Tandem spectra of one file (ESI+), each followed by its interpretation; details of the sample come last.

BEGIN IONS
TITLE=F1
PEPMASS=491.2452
213.1231 999 C10H17N2O3+
116.0702 564 C5H10NO2+
120.0801 421 C8H10N+
344.1814 389
227.1026 326 C10H15N2O4+
491.2478 280 precursor
229.1185 238
245.1286 200
199.1074 191 C9H15N2O3+
214.1265 177
217.1337 173 C13H17N2O+
251.1201 108 C9H19N2O6+
144.0446 96 C9H6NO+
130.0643 96 C9H8N+
END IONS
C24H35N4O7+; most likely C24H34N4O7 as [M+H]+. No structure assigned. Retention time: 5.0 min.

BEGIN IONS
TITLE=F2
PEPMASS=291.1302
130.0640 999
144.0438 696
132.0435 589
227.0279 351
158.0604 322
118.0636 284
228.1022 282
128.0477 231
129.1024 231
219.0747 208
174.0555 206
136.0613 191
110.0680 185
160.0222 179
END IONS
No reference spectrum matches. Ranked ion formulas (unconfirmed): C15H19N2O4+ 0.08. Retention time: 5.4 min.

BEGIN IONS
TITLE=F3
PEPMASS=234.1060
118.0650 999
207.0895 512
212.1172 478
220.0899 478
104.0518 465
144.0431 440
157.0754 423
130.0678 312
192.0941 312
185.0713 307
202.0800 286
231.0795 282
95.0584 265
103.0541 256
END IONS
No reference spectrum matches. Formula: undetermined. Neutral losses: CH4O to 202.0800, C2H2O to 192.0941. Retention time: 5.5 min.

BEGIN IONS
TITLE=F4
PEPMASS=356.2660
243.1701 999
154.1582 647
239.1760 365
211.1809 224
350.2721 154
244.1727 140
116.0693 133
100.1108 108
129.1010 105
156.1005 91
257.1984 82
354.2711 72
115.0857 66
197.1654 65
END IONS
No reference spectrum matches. Ranked ion formulas (unconfirmed): C22H34N3O+ 0.23. Small ions: 154.1582 C10H20N+, 116.0693 C5H10NO2+, 115.0857 C5H11N2O+, 100.1108 C6H14N+. Retention time: 5.7 min.

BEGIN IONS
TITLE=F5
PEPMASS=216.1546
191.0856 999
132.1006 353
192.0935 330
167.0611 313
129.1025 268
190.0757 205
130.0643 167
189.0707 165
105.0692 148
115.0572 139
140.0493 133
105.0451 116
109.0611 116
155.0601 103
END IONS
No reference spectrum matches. Formula: undetermined. Retention time: 6.4 min.

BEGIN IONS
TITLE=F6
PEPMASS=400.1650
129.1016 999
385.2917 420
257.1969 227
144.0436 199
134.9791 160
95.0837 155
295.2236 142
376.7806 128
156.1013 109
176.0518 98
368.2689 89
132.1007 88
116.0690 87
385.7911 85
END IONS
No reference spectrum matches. Formula: undetermined. Small ions: 116.0690 C5H10NO2+. Retention time: 6.6 min.

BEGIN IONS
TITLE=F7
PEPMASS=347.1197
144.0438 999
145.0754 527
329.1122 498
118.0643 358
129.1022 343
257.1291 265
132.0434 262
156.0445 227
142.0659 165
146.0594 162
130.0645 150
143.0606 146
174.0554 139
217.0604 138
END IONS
Likely calcium adduct ion: CaC17H25NO2S+. Retention time: 6.8 min.

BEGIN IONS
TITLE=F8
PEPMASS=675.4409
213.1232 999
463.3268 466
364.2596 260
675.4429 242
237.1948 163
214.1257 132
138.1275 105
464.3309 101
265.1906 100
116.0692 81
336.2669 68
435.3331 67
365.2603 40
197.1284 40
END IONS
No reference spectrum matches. Formula: undetermined. Small ions: 138.1275 C9H16N+, 116.0692 C5H10NO2+. Retention time: 6.8 min.

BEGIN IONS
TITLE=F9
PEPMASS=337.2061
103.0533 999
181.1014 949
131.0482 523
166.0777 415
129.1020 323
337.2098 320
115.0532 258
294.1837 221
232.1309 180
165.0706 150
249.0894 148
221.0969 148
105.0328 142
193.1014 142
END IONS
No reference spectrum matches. Formula: undetermined. Retention time: 6.9 min.

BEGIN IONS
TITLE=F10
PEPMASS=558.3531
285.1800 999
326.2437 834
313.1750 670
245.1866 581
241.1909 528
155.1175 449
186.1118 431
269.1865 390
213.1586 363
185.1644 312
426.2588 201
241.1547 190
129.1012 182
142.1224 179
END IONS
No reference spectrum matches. Formula: undetermined. Retention time: 7.8 min.

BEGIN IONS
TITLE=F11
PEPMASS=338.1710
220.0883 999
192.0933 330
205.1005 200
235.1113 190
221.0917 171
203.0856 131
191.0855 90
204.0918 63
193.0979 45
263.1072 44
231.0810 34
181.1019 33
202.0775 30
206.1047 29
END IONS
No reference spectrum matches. Ranked ion formulas (unconfirmed): C14H29NO6P+ 0.34. Retention time: 9.6 min.

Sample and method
Organism or sample type: Photorhabdus or Xenorhabdus
MS platform: impact
Preparation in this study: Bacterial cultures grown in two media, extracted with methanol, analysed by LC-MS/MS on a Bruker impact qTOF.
Extract: methanol
Method: Bruker impact qTOF LC-MS/MS
Material: bacterial culture extract
Dataset: PhotoXeno Thai screen
Repository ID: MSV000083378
